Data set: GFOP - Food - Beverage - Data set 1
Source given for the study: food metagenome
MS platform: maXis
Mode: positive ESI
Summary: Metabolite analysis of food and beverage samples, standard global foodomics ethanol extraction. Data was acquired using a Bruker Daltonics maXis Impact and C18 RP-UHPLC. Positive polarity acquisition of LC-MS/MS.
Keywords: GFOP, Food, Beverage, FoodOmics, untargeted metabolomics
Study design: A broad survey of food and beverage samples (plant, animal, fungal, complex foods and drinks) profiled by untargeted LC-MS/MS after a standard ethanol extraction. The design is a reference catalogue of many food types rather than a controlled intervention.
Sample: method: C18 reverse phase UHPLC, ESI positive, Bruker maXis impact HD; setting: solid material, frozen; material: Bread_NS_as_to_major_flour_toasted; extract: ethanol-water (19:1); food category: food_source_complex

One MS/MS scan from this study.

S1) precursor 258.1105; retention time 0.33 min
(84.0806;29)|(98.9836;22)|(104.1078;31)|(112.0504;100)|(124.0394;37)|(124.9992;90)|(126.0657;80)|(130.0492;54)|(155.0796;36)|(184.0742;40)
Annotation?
Best ion formula, uncertain: C8H21NO6P+.
